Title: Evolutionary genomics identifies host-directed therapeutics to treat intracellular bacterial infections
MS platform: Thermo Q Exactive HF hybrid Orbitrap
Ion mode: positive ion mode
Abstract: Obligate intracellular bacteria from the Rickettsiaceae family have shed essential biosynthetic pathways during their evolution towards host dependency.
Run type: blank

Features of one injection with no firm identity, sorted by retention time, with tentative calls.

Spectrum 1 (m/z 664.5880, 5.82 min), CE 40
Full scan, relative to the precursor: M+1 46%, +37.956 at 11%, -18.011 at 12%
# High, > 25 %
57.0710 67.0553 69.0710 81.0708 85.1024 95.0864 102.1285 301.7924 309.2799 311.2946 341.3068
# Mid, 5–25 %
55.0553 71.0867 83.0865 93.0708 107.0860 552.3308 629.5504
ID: Tentative composition C41H78NO5+. Confidence 0.80.
Peak formulas, by exact mass: m/z 55.0553 C4H7+; m/z 57.0710 C4H9+; m/z 67.0553 C5H7+; m/z 69.0710 C5H9+; m/z 71.0867 C5H11+; m/z 81.0708 C6H9+; m/z 83.0865 C6H11+; m/z 85.1024 C6H13+; m/z 93.0708 C7H9+; m/z 95.0864 C7H11+; m/z 107.0860 C8H11+; m/z 309.2799 C20H37O2+; m/z 341.3068 C21H41O3+

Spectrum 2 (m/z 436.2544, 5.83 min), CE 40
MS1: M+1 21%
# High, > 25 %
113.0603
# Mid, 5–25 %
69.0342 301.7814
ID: Tentatively C=C(C)C(=O)OCCOCCOCCOCCOCCOCCOC(=O)C(=C)C (C20H34O9, [M+NH4]+). Class: Carboxylic acids and derivatives. Confidence 0.68.
Possible structures for C20H34O9 [M+NH4]+ (probability): 0.68 C=C(C)C(=O)OCCOCCOCCOCCOCCOCCOC(=O)C(=C)C; 0.32 not listed
Peak formulas, by exact mass: m/z 69.0342 C4H5O+; m/z 113.0603 C6H9O2+

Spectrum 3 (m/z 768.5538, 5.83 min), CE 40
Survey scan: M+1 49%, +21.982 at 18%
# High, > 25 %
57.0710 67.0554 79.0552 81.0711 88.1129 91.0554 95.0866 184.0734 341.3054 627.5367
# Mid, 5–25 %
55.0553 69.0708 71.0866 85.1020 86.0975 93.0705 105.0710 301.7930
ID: Ion formula C43H79NO8P+; adduct and structure open. Class: Glycerophospholipids. Confidence 0.98.
Peak formulas, by exact mass: m/z 55.0553 C4H7+; m/z 57.0710 C4H9+; m/z 67.0554 C5H7+; m/z 69.0708 C5H9+; m/z 71.0866 C5H11+; m/z 79.0552 C6H7+; m/z 81.0711 C6H9+; m/z 85.1020 C6H13+; m/z 86.0975 C5H12N+; m/z 88.1129 C5H14N+; m/z 91.0554 C7H7+; m/z 93.0705 C7H9+; m/z 95.0866 C7H11+; m/z 105.0710 C8H9+; m/z 184.0734 C9H12O4+•

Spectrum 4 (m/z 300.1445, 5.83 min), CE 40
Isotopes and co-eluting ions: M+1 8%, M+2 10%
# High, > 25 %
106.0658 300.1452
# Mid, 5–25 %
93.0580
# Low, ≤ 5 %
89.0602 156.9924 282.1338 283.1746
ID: Tentative formulas, best first: C14H22NO6+ (67% of fragment height). The first would be C14H21NO6 as [M+H]+. Under C14H22NO6+: main product ions: 106.0658 C7H8N+, 89.0602 C4H9O2+.

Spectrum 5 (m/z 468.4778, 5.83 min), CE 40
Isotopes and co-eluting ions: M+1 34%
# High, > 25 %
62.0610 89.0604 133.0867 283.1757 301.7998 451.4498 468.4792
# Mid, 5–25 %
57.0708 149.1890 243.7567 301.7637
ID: Ion C30H62NO2+, likely [M+H]+ of C30H61NO2; structure open.

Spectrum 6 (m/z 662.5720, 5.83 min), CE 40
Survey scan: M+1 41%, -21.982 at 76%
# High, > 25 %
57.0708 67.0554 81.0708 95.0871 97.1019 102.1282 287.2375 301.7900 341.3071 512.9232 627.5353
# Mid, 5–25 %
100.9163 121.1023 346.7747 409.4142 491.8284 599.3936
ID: Tentative composition C41H76NO5+. Confidence 0.82.
Peak formulas, by exact mass: m/z 57.0708 C4H9+; m/z 67.0554 C5H7+; m/z 81.0708 C6H9+; m/z 95.0871 C7H11+; m/z 97.1019 C7H13+; m/z 121.1023 C9H13+; m/z 341.3071 C21H41O3+

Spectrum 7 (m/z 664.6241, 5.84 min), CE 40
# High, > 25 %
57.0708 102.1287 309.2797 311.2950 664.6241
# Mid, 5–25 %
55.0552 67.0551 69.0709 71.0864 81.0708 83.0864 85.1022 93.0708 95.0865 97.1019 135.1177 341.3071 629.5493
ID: Small ions: 135.1177 C10H15+, 102.1287 C6H16N+, 97.1019 C7H13+, 95.0865 C7H11+, 93.0708 C7H9+, 85.1022 C6H13+, 83.0864 C6H11+, 81.0708 C6H9+, 71.0864 C5H11+, 67.0551 C5H7+. The spectrum may be mixed.

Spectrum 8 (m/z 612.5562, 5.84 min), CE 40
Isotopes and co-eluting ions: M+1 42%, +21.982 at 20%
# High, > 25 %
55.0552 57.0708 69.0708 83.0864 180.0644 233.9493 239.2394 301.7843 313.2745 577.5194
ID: Tentative composition C37H74NO5+.

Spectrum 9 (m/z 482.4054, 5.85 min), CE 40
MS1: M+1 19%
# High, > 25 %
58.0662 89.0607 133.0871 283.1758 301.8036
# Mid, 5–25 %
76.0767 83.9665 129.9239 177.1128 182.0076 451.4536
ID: Ion formula C25H56NO7+; adduct and structure open. Class: Organooxygen compounds. Confidence 0.98.

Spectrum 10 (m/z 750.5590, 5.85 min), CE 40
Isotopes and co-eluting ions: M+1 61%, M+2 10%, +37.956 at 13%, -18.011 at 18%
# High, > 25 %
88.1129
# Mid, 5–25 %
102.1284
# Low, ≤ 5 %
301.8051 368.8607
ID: Small ions: 102.1284 C6H16N+, 88.1129 C5H14N+. Tentative formulas, best first: C47H77NO4P+ (62% of fragment height).

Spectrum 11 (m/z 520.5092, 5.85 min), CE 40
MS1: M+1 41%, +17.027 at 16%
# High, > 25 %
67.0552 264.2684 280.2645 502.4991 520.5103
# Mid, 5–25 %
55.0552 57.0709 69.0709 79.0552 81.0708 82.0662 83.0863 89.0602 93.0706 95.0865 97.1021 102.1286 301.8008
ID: Ion formula C34H66NO2+; adduct and structure open. Confidence 0.99.
Peak formulas, by exact mass: m/z 55.0552 C4H7+; m/z 57.0709 C4H9+; m/z 67.0552 C5H7+; m/z 69.0709 C5H9+; m/z 79.0552 C6H7+; m/z 81.0708 C6H9+; m/z 82.0662 C5H8N+; m/z 83.0863 C6H11+; m/z 93.0706 C7H9+; m/z 95.0865 C7H11+; m/z 97.1021 C7H13+; m/z 102.1286 C6H16N+; m/z 280.2645 C18H34NO+; m/z 520.5103 C34H66NO2+ (precursor)

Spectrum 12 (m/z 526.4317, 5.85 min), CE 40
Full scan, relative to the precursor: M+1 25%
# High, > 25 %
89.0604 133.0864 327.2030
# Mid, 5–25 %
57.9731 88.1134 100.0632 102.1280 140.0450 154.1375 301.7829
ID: Ion C27H60NO8+, likely [M+NH4]+ of C27H56O8; structure open. Class: Organooxygen compounds. Confidence 0.84.
Possible structures for C27H56O8 [M+NH4]+ (probability): 0.26 CCCCCCCCCCCCCOCCOCCOCCOCCOCCOCCOCCO; 0.06 CCCCCCCCCCCC(C)OCCOCCOCCOCCOCCOCCOCCO (in silico); 0.68 not listed
Peak formulas, by exact mass: m/z 327.2030 C14H31O8+

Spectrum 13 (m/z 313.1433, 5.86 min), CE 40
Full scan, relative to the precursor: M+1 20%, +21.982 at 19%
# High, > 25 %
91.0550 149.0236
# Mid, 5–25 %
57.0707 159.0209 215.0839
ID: [M+H]+ of C19H20O4; probably Benzyl butyl phthalate, CCCCOC(=O)c1ccccc1C(=O)OCc1ccccc1 or a near isomer. Class: Benzene and substituted derivatives. Confidence 0.83.
Possible structures for C19H20O4 [M+H]+ (probability): 0.83 Benzyl butyl phthalate, CCCCOC(=O)c1ccccc1C(=O)OCc1ccccc1; 0.17 not listed
Peak formulas, by exact mass: m/z 57.0707 C4H9+; m/z 91.0550 C7H7+; m/z 149.0236 C8H5O3+

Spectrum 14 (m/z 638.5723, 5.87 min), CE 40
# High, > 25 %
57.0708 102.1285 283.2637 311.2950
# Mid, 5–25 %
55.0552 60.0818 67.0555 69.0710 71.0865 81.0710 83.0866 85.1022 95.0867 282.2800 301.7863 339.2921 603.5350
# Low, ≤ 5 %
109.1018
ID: Ion formula C39H76NO5+; adduct and structure open. The spectrum may be mixed.

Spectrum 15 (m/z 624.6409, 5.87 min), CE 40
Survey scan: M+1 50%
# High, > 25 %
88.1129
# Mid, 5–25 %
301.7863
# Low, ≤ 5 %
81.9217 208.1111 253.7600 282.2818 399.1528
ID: Small ions: 88.1129 C5H14N+. Tentative formulas, best first: C39H82N3O2+ (55% of fragment height).
